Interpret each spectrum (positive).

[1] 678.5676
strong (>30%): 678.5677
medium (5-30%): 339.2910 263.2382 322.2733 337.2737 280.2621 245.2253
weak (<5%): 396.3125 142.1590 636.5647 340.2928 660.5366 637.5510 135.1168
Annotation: Fragment formulas: 396.3125 C23H42NO4+, 337.2737 C21H37O3+, 322.2733 C20H36NO2+, 135.1168 C10H15+. Composition C41H76NO6+; not identified further. It comes off at 696 s.

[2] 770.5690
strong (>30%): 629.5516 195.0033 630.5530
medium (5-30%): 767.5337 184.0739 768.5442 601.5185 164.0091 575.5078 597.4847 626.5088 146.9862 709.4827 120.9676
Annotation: Precursor loses C2H8NO4P to 629.5516. Peaks explained: 629.5516 C41H73O4+, 184.0739 C5H15NO4P+. Composition C43H81NO8P+; not identified further. It comes off at 689 s.

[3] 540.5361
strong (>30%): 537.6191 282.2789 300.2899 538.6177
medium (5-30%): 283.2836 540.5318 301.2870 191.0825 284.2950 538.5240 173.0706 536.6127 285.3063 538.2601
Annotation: Fragment formulas: 300.2899 C18H38NO2+, 284.2950 C18H38NO+, 282.2789 C18H36NO+. Ion formula probably C34H70NO3+. Some main peaks are unassigned, so the spectrum may be mixed. It comes off at 652 s.

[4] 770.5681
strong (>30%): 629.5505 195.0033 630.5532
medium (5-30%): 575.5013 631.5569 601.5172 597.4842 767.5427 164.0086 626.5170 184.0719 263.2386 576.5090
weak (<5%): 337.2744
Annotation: Precursor loses C2H8NO4P to 629.5505. Assigned ions: 629.5505 C41H73O4+, 626.5170 C40H68NO4+, 597.4842 C32H70O7P+. Composition C43H81NO8P+; not identified further. It comes off at 656 s.

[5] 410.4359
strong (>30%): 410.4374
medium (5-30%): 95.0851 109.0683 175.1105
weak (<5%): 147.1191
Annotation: Ion formula probably C27H56NO+. It comes off at 669 s.

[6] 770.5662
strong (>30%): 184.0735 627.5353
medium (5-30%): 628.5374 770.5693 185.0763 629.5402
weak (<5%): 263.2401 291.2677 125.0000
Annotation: Assigned ions: 627.5353 C41H71O4+, 184.0735 C5H15NO4P+. Ion formula probably C43H81NO8P+. Likely class: Glycerophospholipids. It comes off at 573 s.

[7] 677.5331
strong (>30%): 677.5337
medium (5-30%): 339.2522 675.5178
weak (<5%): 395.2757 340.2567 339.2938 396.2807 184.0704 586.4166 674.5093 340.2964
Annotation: Fragments: 395.2757 C21H40NaO5+, 339.2522 C20H35O4+. Ion formula probably C39H74NaO7+. It comes off at 643 s.

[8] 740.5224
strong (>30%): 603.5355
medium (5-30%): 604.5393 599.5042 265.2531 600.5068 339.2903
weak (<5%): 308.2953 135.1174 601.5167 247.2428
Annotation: Precursor loses C2H8NO4P to 599.5042. Ion formula probably C41H75NO8P+. Likely class: Glycerophospholipids. A better scan would help confirm this. It comes off at 640 s.

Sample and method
Source given for the study: food metagenome
MS platform: maXis
Preparation in this study: Standard ethanol extraction; C18 reversed-phase UHPLC; Bruker maXis Impact QTOF, positive polarity LC-MS/MS.
Method: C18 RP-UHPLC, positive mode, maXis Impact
Extract: ethanol
Title: GFOP - Food - Plate11 grain nut
